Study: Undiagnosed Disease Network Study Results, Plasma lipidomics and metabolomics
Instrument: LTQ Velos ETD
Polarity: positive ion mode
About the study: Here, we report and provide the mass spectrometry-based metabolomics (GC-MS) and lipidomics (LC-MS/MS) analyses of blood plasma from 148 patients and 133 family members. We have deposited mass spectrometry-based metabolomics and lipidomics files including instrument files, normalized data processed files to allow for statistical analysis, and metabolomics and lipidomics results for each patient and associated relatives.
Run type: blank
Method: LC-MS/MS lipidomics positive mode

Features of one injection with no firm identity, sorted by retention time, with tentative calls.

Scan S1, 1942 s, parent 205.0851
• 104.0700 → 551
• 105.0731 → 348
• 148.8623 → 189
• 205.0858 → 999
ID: Ion formula C12H13O3+; adduct and structure open. This scan alone may not settle the call.

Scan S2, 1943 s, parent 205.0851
• 104.0290 → 257
• 105.1393 → 113
• 149.0587 → 999 (C9H9O2+ (C3H4O lost))
• 163.9722 → 81
• 187.0221 → 40
ID: Ion formula C12H13O3+; adduct and structure open. This scan alone may not settle the call.
Ranked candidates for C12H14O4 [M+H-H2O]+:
- Monobutyl phthalate, CCCCOC(=O)c1ccccc1C(=O)O (10%)
- not listed (90%)

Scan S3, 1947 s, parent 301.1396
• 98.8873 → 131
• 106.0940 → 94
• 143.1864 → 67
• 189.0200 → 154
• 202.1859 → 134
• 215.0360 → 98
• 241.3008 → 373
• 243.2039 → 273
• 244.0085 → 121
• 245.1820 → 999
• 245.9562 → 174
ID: Best ion formula, uncertain: C16H22NaO4+. This scan alone may not settle the call.

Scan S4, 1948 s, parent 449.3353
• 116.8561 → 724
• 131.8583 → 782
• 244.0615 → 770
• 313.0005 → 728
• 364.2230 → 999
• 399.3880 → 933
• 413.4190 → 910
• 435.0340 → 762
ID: Best ion formula, uncertain: C26H45N2O4+. This scan alone may not settle the call.

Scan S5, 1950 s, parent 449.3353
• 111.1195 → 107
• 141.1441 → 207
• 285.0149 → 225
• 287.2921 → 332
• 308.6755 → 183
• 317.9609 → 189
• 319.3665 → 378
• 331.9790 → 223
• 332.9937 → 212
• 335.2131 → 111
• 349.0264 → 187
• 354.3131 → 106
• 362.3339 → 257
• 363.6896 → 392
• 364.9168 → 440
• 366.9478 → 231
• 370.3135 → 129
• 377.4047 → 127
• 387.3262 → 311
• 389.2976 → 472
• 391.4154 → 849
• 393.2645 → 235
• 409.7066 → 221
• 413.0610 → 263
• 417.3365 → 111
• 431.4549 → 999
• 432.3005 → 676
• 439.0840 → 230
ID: Best ion formula, uncertain: C26H45N2O4+. This scan alone may not settle the call.

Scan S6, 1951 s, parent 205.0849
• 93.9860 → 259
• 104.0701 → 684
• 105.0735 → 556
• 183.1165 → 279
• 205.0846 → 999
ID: Best ion formula, uncertain: C12H13O3+. This scan alone may not settle the call.

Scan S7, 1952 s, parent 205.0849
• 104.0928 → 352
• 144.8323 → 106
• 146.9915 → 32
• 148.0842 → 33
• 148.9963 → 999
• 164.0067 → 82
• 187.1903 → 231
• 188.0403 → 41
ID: Best ion formula, uncertain: C12H13O3+. This scan alone may not settle the call. Some main peaks are unassigned, so the spectrum may be mixed.

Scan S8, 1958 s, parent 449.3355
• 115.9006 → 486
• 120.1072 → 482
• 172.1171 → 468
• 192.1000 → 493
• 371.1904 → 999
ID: Best ion formula, uncertain: C26H45N2O4+. This scan alone may not settle the call.

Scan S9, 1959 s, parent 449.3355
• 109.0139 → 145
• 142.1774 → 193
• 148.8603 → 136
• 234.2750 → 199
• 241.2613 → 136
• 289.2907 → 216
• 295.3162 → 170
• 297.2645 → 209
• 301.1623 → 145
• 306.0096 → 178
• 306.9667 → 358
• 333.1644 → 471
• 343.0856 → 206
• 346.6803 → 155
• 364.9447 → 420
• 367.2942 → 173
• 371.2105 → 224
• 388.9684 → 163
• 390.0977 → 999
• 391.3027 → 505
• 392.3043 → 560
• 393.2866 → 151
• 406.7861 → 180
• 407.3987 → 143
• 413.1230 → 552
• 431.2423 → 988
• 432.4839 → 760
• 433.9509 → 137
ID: Best ion formula, uncertain: C26H45N2O4+. This scan alone may not settle the call. Some main peaks are unassigned, so the spectrum may be mixed.

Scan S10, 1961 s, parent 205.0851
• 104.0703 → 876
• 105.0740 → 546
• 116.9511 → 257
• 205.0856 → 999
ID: Best ion formula, uncertain: C12H13O3+. This scan alone may not settle the call.

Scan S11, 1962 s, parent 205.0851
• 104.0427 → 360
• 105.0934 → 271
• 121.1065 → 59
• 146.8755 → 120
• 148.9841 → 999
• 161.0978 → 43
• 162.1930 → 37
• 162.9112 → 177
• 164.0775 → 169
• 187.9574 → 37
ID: Best ion formula, uncertain: C12H13O3+. This scan alone may not settle the call. Some main peaks are unassigned, so the spectrum may be mixed.

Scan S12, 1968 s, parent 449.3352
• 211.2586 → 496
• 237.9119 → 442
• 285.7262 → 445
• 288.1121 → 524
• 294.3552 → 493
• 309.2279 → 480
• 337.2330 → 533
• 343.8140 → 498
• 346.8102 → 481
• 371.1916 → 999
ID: Best ion formula, uncertain: C26H45N2O4+. This scan alone may not settle the call.

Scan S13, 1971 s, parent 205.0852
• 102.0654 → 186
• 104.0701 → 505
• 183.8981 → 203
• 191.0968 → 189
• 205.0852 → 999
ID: Best ion formula, uncertain: C12H13O3+. This scan alone may not settle the call.

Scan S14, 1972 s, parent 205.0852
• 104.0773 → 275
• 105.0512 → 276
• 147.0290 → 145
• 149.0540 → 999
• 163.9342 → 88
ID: Best ion formula, uncertain: C12H13O3+. This scan alone may not settle the call. Some main peaks are unassigned, so the spectrum may be mixed.

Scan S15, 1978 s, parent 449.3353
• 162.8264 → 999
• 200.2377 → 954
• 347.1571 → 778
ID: Best ion formula, uncertain: C26H45N2O4+. This scan alone may not settle the call.
